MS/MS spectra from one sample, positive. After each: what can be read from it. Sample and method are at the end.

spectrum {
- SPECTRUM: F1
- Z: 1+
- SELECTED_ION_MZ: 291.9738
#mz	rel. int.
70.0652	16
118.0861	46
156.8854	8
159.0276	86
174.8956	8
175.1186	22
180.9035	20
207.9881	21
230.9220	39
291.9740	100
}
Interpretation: By mass alone: 70.0652 C4H8N+. tR 0.3 min.

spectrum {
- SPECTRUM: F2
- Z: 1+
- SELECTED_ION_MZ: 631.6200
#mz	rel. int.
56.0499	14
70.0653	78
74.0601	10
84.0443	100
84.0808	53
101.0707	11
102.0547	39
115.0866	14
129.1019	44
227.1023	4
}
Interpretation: By mass alone: 129.1019 C6H13N2O+, 115.0866 C5H11N2O+, 102.0547 C4H8NO2+, 101.0707 C4H9N2O+, 84.0808 C5H10N+, 84.0443 C4H6NO+, 74.0601 C3H8NO+, 70.0653 C4H8N+, 56.0499 C3H6N+. tR 3.0 min.

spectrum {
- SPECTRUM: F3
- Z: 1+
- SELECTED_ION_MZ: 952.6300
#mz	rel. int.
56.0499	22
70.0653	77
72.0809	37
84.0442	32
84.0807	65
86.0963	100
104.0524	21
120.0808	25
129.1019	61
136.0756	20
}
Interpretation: By mass alone: 136.0756 C8H10NO+, 129.1019 C6H13N2O+, 120.0808 C8H10N+, 86.0963 C5H12N+, 84.0807 C5H10N+, 84.0442 C4H6NO+, 72.0809 C4H10N+, 70.0653 C4H8N+, 56.0499 C3H6N+. tR 4.3 min.

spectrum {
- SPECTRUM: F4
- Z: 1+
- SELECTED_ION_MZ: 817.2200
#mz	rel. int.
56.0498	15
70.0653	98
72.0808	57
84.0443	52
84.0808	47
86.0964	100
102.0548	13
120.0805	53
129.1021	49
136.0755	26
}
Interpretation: By mass alone: 136.0755 C8H10NO+, 129.1021 C6H13N2O+, 120.0805 C8H10N+, 102.0548 C4H8NO2+, 86.0964 C5H12N+, 84.0808 C5H10N+, 84.0443 C4H6NO+, 72.0808 C4H10N+, 70.0653 C4H8N+, 56.0498 C3H6N+. tR 4.4 min.

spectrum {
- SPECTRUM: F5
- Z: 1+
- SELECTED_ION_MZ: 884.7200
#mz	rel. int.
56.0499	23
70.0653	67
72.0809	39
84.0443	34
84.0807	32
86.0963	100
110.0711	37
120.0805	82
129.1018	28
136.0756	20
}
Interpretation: By mass alone: 136.0756 C8H10NO+, 129.1018 C6H13N2O+, 120.0805 C8H10N+, 110.0711 C5H8N3+, 86.0963 C5H12N+, 84.0807 C5H10N+, 84.0443 C4H6NO+, 72.0809 C4H10N+, 70.0653 C4H8N+, 56.0499 C3H6N+. tR 4.5 min.

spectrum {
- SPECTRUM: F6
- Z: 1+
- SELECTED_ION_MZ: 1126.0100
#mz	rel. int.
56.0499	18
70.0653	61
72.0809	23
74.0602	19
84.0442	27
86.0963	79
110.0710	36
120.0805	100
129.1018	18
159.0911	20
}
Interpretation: By mass alone: 159.0911 C10H11N2+, 129.1018 C6H13N2O+, 120.0805 C8H10N+, 110.0710 C5H8N3+, 86.0963 C5H12N+, 84.0442 C4H6NO+, 74.0602 C3H8NO+, 72.0809 C4H10N+, 70.0653 C4H8N+, 56.0499 C3H6N+. tR 4.6 min.

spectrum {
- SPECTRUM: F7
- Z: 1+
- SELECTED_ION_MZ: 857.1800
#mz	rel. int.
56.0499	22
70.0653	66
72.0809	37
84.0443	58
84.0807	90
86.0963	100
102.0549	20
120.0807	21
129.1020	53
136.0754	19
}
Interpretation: By mass alone: 136.0754 C8H10NO+, 129.1020 C6H13N2O+, 120.0807 C8H10N+, 102.0549 C4H8NO2+, 86.0963 C5H12N+, 84.0807 C5H10N+, 84.0443 C4H6NO+, 72.0809 C4H10N+, 70.0653 C4H8N+, 56.0499 C3H6N+. tR 4.6 min.

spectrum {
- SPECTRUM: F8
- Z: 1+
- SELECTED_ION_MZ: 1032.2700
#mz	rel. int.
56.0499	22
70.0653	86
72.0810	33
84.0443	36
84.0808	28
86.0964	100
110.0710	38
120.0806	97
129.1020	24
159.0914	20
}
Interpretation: By mass alone: 159.0914 C10H11N2+, 129.1020 C6H13N2O+, 120.0806 C8H10N+, 110.0710 C5H8N3+, 86.0964 C5H12N+, 84.0808 C5H10N+, 84.0443 C4H6NO+, 72.0810 C4H10N+, 70.0653 C4H8N+, 56.0499 C3H6N+. tR 4.7 min.

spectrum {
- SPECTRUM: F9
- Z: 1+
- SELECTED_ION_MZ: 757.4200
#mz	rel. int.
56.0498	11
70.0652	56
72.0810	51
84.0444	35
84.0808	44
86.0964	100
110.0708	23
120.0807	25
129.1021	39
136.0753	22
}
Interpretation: By mass alone: 136.0753 C8H10NO+, 129.1021 C6H13N2O+, 120.0807 C8H10N+, 110.0708 C5H8N3+, 86.0964 C5H12N+, 84.0808 C5H10N+, 84.0444 C4H6NO+, 72.0810 C4H10N+, 70.0652 C4H8N+, 56.0498 C3H6N+. Tentative formulas, best first: C36H61N4O13+ 0.09. tR 4.8 min.

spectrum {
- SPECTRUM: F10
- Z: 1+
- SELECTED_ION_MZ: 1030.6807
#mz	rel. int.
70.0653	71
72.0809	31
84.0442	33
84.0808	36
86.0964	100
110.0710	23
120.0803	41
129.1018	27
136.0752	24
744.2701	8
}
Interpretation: By mass alone: 136.0752 C8H10NO+, 129.1018 C6H13N2O+, 120.0803 C8H10N+, 110.0710 C5H8N3+, 86.0964 C5H12N+, 84.0808 C5H10N+, 84.0442 C4H6NO+, 72.0809 C4H10N+, 70.0653 C4H8N+. tR 5.3 min.

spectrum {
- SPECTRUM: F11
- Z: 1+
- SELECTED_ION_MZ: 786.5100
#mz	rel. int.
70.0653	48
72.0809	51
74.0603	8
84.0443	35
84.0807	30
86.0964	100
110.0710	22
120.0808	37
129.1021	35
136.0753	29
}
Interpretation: By mass alone: 136.0753 C8H10NO+, 129.1021 C6H13N2O+, 120.0808 C8H10N+, 110.0710 C5H8N3+, 86.0964 C5H12N+, 84.0807 C5H10N+, 84.0443 C4H6NO+, 74.0603 C3H8NO+, 72.0809 C4H10N+, 70.0653 C4H8N+. tR 5.4 min.

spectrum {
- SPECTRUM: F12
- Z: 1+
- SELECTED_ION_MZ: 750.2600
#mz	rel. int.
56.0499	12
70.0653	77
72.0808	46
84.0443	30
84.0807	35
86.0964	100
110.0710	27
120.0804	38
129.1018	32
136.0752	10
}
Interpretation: By mass alone: 136.0752 C8H10NO+, 129.1018 C6H13N2O+, 120.0804 C8H10N+, 110.0710 C5H8N3+, 86.0964 C5H12N+, 84.0807 C5H10N+, 84.0443 C4H6NO+, 72.0808 C4H10N+, 70.0653 C4H8N+, 56.0499 C3H6N+. Tentative formulas, best first: C36H40N5O13+ 0.14. tR 5.5 min.

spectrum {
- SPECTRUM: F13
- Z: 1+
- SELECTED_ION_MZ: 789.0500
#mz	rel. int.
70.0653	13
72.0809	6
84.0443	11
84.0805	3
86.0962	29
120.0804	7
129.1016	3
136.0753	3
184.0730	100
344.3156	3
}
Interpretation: By mass alone: 120.0804 C8H10N+, 86.0962 C5H12N+, 84.0443 C4H6NO+, 72.0809 C4H10N+, 70.0653 C4H8N+. tR 5.9 min.

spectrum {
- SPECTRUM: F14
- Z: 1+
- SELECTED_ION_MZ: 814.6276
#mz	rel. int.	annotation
71.0858	2
86.0964	13	C5H12N+
95.0857	2
127.9231	2
146.9815	11
148.9859	2
184.0730	100	C5H15NO4P+
256.8673	2
373.9866	2
807.9788	2
}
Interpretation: Probably PC 38:2, C46H88NO8P, as [M+H]+. Confidence 0.81. tR 7.8 min.

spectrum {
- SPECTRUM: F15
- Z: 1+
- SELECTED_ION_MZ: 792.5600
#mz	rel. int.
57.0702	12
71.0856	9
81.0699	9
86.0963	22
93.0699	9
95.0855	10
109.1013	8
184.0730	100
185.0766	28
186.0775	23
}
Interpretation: By mass alone: 109.1013 C8H13+, 95.0855 C7H11+, 93.0699 C7H9+, 86.0963 C5H12N+, 81.0699 C6H9+, 71.0856 C5H11+, 57.0702 C4H9+. tR 7.9 min.

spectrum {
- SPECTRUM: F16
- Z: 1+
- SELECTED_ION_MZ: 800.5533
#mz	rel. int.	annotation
86.0962	29	C5H12N+
97.9003	5
162.9553	17
184.0729	100
254.9816	5
479.0934	5
504.1508	5
565.4068	5
}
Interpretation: Ion formula probably C45H80NNaO7P+. Another ion of the same compound would help confirm this. Confidence 0.54. tR 8.2 min.

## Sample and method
Source: Mus musculus
Instrument: Q Exactive
Preparation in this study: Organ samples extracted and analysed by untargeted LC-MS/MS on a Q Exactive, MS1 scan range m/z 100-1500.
Sample metadata: sex: female; material: brain
Study: ABX 3D Mouse Plates 22-28
